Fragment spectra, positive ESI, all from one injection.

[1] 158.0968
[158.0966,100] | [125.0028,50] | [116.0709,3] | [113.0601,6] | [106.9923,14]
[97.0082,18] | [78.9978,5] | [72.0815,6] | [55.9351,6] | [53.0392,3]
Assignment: Fragments with one fitting formula: 53.0392 C4H5+. Retention time: 522 s.

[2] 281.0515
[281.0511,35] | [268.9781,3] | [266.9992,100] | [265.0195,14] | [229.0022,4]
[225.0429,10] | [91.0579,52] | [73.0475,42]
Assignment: Reads as siloxane background ion. Retention time: 517 s.

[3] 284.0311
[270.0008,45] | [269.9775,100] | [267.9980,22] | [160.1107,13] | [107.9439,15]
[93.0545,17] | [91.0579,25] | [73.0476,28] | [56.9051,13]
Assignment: Reads as inorganic or metal-containing ion. A better scan would help confirm this. Retention time: 520 s.

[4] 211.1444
[167.1177,7] (C9H15N2O+ loss of C2H4O) | [140.1070,10] (C8H14NO+ loss of C3H5NO) | [114.0553,16] (C5H8NO2+ loss of C6H11N) | [100.0759,9] (C5H10NO+) | [88.0763,17] (C4H10NO+)
[86.0969,9] (C5H12N+) | [86.0609,10] (C4H8NO+) | [72.0815,100] (C4H10N+) | [70.0657,8] (C4H8N+) | [55.0550,6] (C4H7+)
Assignment: C11H19N2O2+; most likely C11H18N2O2 as [M+H]+. No structure assigned. Retention time: 515 s.

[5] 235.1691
[235.1695,100] (C15H23O2+ precursor) | [224.0586,13] | [179.1069,35] (C11H15O2+ loss of C4H8) | [95.0861,6] (C7H11+) | [57.0706,40] (C4H9+)
Assignment: Tentatively 3,5-Ditert-butyl-4-hydroxybenzaldehyde, CC(C)(C)c1cc(C=O)cc(C(C)(C)C)c1O or a related isomer (C15H22O2, [M+H]+). Retention time: 519 s.
Ranked candidates for C15H22O2 [M+H]+: 3,5-Ditert-butyl-4-hydroxybenzaldehyde, CC(C)(C)c1cc(C=O)cc(C(C)(C)C)c1O 0.48; 3,5-Di-tert-butylsalicylaldehyde, CC(C)(C)c1cc(C=O)c(O)c(C(C)(C)C)c1 0.06; none of these 0.46

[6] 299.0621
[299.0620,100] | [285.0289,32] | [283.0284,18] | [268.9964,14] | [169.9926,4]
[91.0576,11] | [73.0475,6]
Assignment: Reads as metal adduct ion. Retention time: 519 s.

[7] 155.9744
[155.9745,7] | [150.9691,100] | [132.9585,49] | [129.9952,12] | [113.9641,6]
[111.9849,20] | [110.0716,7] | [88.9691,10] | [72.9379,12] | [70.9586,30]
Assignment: Reads as inorganic or metal-containing ion. Retention time: 520 s.

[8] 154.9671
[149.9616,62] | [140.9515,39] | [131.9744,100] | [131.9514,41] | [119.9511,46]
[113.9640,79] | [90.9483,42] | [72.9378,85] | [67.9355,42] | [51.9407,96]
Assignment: Reads as inorganic or metal-containing ion. Retention time: 521 s.

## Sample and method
Organism: Bacillus subtilis
Study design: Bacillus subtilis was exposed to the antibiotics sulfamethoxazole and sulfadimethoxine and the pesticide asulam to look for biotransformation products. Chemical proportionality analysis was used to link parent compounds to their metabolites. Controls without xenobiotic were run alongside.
Run details: treatment: sulfadimethoxine
Study: ChemProp2-Xenobiotic Metabolism
